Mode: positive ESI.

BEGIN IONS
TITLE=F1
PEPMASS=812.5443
124.9980 9
184.0732 100 C5H15NO4P+
185.0766 16
186.1250 7
255.0332 7
313.2716 7
314.2791 6
794.5294 12
809.5991 13
812.5444 14 C44H79NO10P+ precursor
END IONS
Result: Probably PC 36:5;O2, C44H78NO10P, as [M+H]+. (p = 0.83). RT 9.8 min.

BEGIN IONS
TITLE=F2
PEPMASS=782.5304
184.0736 24 C5H15NO4P+
313.2729 24 C19H37O3+
778.5608 16
782.5316 100 C43H77NO9P+ precursor
END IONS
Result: Ion formula probably C43H77NO9P+. (p = 0.56). RT 6.2 min.

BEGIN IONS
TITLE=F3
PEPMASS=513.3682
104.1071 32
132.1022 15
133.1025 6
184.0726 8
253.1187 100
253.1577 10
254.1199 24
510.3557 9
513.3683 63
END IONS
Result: Ranked ion formulas (unconfirmed): C31H49N2O4+ (score 0.25, explains 92%). Low-mass fragments fit 133.1025 C10H13+, 104.1071 C5H14NO+. Commonly read as 104.1071 (choline), though other structures fit. RT 5.9 min.

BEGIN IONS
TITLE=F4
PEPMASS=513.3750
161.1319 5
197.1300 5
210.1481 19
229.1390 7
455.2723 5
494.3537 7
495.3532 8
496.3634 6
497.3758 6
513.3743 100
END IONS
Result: The ion is C27H54NaO7+. Another ion of the same compound would help confirm this. RT 3.4 min.

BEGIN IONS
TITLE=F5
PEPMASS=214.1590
155.0672 5
156.0974 5
168.0814 5
169.0890 13
184.1123 55 C13H14N+ (loss of C2H6)
185.1145 9
198.1268 6
199.1352 25 C14H17N+•
212.1801 7
214.1586 100 C15H20N+ precursor
END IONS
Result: Likely formula C15H19N ([M+H]+, ion C15H20N+). (p = 0.74). RT 2.8 min.
Ranked candidates for C15H19N [M+H]+: Cc1nc2c(C(C)C)cccc2c(C)c1C: 0.13; Herbindole A, Cc1c2c(c3[nH]ccc3c1C)C(C)CC2C: 0.08; 2,3,4-trimethyl-8-propylquinoline, CCCc1cccc2c(C)c(C)c(C)nc12: 0.04; something else: 0.75

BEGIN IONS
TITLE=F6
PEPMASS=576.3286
104.1076 25 C5H14NO+
132.0999 10
142.0879 8
184.0732 100 C5H15NO4P+
213.1592 11
540.3131 8 C28H47NO7P+ (loss of 2 H2O)
556.3052 13
559.3193 9
574.3133 27
576.3243 26
END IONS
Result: Ion formula probably C28H51NO9P+. (p = 0.64). RT 3.4 min.

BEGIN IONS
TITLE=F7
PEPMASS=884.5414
184.0739 100 C5H15NO4P+
185.0738 8
222.0971 6 C8H16NO6+
608.2601 5 C30H43NO10P+
880.5247 5
884.5486 15 C50H79NO10P+ precursor
END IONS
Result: [M+H-H2O]+ of C50H80NO11P; a weak lead is CCC=CCC=CCC=CCC=CCC=CCC=CCCC(=O)OCC(COP(=O)([O-])OCC[N+](C)(C)C)OC(=O)CCCC=CCC1C(O)CC(=O)C1C=CC(O)CCCCC or something close to it. (p = 0.51). RT 8.5 min.

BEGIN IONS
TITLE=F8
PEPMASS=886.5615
184.0728 100 C5H15NO4P+
185.0772 7
196.0753 6 C13H10NO+
531.2419 5
549.2422 9
591.2694 8
592.2528 8
609.2681 8
850.5442 5 C50H77NO8P+ (loss of 2 H2O)
886.5676 15 C50H81NO10P+ precursor
END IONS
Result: Ion formula probably C50H81NO10P+. Class: Glycerophospholipids. (p = 0.83). RT 9.1 min.

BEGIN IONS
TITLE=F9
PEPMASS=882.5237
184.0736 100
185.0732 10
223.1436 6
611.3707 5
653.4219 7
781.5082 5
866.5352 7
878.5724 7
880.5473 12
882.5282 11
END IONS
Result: Ion formula probably C48H78NNaO10P+. Another ion of the same compound would help confirm this. (p = 0.76). RT 8.7 min.

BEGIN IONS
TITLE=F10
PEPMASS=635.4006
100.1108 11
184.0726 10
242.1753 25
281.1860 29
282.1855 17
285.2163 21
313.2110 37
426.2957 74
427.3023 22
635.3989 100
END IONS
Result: Unassigned. RT 2.9 min.

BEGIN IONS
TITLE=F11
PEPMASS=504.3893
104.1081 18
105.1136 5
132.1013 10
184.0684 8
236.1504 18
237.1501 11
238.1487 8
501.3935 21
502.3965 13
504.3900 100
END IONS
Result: Low-mass fragments fit 104.1081 C5H14NO+. Commonly read as 104.1081 (choline), though other structures fit. RT 6.0 min.

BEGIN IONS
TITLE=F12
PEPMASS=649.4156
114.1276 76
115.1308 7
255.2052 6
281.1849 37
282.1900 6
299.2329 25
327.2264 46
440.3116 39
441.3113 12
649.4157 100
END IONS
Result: Low-mass fragments fit 114.1276 C7H16N+. RT 2.9 min.

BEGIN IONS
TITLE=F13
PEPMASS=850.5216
72.9187 8
125.0001 5 C2H6O4P+
184.0733 100 C5H15NO4P+
185.0785 9
848.5829 8
850.5170 12 C46H77NO11P+ precursor
END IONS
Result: Ion formula probably C46H77NO11P+. (p = 0.82). RT 7.8 min.

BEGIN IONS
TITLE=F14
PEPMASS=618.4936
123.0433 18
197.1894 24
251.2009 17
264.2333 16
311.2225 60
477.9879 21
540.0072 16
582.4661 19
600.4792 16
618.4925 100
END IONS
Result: Ion formula probably C34H68NO8+. A better scan would help confirm this. RT 9.7 min.

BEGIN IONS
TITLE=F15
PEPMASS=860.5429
104.1066 10 C5H14NO+
125.0005 12 C2H6O4P+
184.0732 100 C5H15NO4P+
185.0765 11
824.5267 7 C48H75NO8P+ (loss of 2 H2O)
842.5229 16
856.5347 8
856.5894 11
858.5304 10
860.5334 8
END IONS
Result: Probably PC 40:9;O2, C48H78NO10P, as [M+H]+. A better scan would help confirm this. (p = 0.71). RT 8.6 min.

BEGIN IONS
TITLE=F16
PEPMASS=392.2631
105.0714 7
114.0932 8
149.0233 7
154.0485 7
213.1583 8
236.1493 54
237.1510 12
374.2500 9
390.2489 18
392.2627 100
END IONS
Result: Ranked ion formulas (unconfirmed): C19H38NO7+ (score 0.81, explains 52%). The first would be C19H37NO7 as [M+H]+. Assuming C19H38NO7+: fragment formulas: 236.1493 C10H22NO5+, 149.0233 C8H5O3+. RT 2.7 min.

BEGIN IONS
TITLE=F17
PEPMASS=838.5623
146.9816 9
184.0734 100 C5H15NO4P+
185.0767 10
821.5347 8 C46H78O10P+ (loss of NH3)
822.5588 7
834.6174 8
835.5288 14
836.5464 9
836.6320 10
838.5577 14 C46H81NO10P+ precursor
END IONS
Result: Likely formula C46H80NO10P ([M+H]+, ion C46H81NO10P+). Class: Glycerophospholipids. (p = 0.81). RT 9.7 min.

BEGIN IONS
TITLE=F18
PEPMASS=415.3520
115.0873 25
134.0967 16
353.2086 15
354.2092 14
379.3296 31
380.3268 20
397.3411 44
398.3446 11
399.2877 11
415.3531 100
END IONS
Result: Likely CCCCCCCCCCCCCCC(O)CC(=O)NC(CCCCN)C(=O)O or a close isomer (C23H46N2O4, [M+H]+). RT 4.5 min.

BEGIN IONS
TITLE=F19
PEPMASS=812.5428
146.9821 11
184.0737 100 C5H15NO4P+
654.6044 15
795.5417 7
808.5471 6
809.4374 9
809.5572 8
810.4296 10
810.5292 8
812.5415 7 C44H79NO10P+ precursor
END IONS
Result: Likely formula C44H78NO10P ([M+H]+, ion C44H79NO10P+). (p = 0.79). RT 9.2 min.

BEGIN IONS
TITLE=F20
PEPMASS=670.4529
100.1125 27 C6H14N+
185.1632 15
210.1507 17 C12H20NO2+
213.1610 7 C11H21N2O2+
340.2591 100 C18H34N3O3+
341.2614 20
342.2612 8
354.2729 50 C14H36N5O5+
453.3416 44
454.3461 10
END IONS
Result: [M+H]+ of C37H59N5O6; a weak lead is Caldoramide, CCC(C)C(C(=O)N1C(=O)C=C(OC)C1Cc1ccccc1)N(C)C(=O)C(C(C)C)N(C)C(=O)C(NC(=O)C(C(C)C)N(C)C)C(C)C or something close to it. (p = 0.66). RT 3.3 min.
Ranked candidates for C37H59N5O6 [M+H]+: Caldoramide, CCC(C)C(C(=O)N1C(=O)C=C(OC)C1Cc1ccccc1)N(C)C(=O)C(C(C)C)N(C)C(=O)C(NC(=O)C(C(C)C)N(C)C)C(C)C: 0.66; something else: 0.34

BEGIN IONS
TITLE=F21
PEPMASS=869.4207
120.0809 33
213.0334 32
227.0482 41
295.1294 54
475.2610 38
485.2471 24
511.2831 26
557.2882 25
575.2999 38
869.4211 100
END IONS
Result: Low-mass fragments fit 120.0809 C8H10N+. Commonly read as 120.0809 (phenylalanine immonium), though other structures fit. RT 4.4 min.

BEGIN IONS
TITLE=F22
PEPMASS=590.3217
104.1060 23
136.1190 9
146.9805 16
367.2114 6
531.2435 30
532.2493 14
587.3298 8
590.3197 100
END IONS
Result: The ion is C30H50NNaO7P+. Another ion of the same compound would help confirm this. RT 4.6 min.

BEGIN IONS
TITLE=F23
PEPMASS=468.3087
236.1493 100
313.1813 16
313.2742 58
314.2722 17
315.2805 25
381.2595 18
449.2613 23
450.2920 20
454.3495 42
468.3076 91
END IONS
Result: Ion formula probably C22H47NO7P+. RT 5.0 min.

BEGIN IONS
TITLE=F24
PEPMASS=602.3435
100.1130 14 C6H14N+
104.1069 33 C5H14NO+
184.0736 100 C5H15NO4P+
238.0830 8 C8H17NO5P+
567.3247 8
582.3136 9
584.3343 13 C30H51NO8P+ (loss of H2O)
585.3384 8
600.3277 16
602.3436 10 C30H53NO9P+ precursor
END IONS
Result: Tentatively the lipid PC 22:4;O (C30H52NO9P, [M+H]+). (p = 0.58). RT 3.6 min.

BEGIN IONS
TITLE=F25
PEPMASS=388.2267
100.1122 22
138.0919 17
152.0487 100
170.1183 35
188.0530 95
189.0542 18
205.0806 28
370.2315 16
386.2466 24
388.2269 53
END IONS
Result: Ranked ion formulas (unconfirmed): C18H34N3O4S+ (score 0.11, explains 70%). Low-mass fragments fit 100.1122 C6H14N+. RT 3.0 min.

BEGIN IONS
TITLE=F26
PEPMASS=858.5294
175.1454 4
184.0730 100 C5H15NO4P+
185.0787 7
822.4885 6
824.5326 5
843.5494 5
844.5821 5
856.5844 11
858.5225 12 C48H77NO10P+ precursor
END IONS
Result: Ion formula probably C48H77NO10P+. This spectrum alone may not be enough to confirm it. (p = 0.50). RT 8.2 min.

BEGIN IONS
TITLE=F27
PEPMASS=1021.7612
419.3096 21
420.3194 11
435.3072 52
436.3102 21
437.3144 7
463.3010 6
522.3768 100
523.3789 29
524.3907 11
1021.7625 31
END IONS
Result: Ion formula probably C56H106N2NaO12+. Much of the strong signal is not assigned to this ion. RT 6.3 min.

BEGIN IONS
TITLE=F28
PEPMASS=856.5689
184.0728 100 C5H15NO4P+
196.0697 17
496.3033 10 C23H47NO8P+
838.5589 8 C46H81NO10P+ (loss of H2O)
853.6212 5
854.5593 18
END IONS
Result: Likely formula C46H82NO11P ([M+H]+, ion C46H83NO11P+). (p = 0.81). RT 8.8 min.

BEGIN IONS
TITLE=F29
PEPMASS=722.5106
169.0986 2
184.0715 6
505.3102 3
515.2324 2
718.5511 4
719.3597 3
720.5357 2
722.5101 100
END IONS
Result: Ion formula probably C41H73NO7P+. RT 7.5 min.

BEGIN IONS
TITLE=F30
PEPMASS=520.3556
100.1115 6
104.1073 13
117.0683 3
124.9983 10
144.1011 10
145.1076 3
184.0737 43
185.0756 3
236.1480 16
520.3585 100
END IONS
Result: Low-mass fragments fit 104.1073 C5H14NO+, 100.1115 C6H14N+. Commonly read as 104.1073 (choline), though other structures fit. RT 4.6 min.

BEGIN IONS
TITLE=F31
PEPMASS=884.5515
184.0738 100 C5H15NO4P+
185.0750 10
186.0770 5
549.2520 5
866.5543 8
868.5354 9
882.5682 6
882.6218 5
882.6893 6
884.5545 8 C50H79NO10P+ precursor
END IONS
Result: Likely formula C50H78NO10P ([M+H]+, ion C50H79NO10P+). A better scan would help confirm this. (p = 0.74). RT 9.1 min.

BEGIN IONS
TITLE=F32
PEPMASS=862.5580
184.0733 100 C5H15NO4P+
185.0774 7
279.1858 7
374.9935 5
583.4027 5
797.4743 6
844.5521 5 C48H79NO9P+ (loss of H2O)
860.5101 6
860.5984 5
862.5639 10 C48H81NO10P+ precursor
END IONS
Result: Likely formula C48H80NO10P ([M+H]+, ion C48H81NO10P+). (p = 0.74). RT 9.5 min.

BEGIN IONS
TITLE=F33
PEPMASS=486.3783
104.1087 18
132.1010 21
236.1491 40 C10H22NO5+
237.1590 8
313.2727 8 C19H37O3+
314.2696 8 C18H36NO3+
468.3682 14 C27H50NO5+ (loss of H2O)
471.3342 8
483.3578 7
486.3783 100 C27H52NO6+ precursor
END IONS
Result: Ion formula probably C27H52NO6+. (p = 0.69). RT 5.6 min.

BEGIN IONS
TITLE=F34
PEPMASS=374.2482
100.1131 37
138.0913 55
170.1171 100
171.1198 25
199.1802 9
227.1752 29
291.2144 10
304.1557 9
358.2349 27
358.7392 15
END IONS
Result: Ranked ion formulas (unconfirmed): C18H36N3O3S+ (score 0.08, explains 67%). Low-mass fragments fit 100.1131 C6H14N+. RT 3.1 min.

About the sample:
Organism or sample type: Cyanobacteria
Mass spectrometer: maXis
Data set: Cyanobacteria Plate 32 33 34
Tags: cyanobacterial extracts
MassIVE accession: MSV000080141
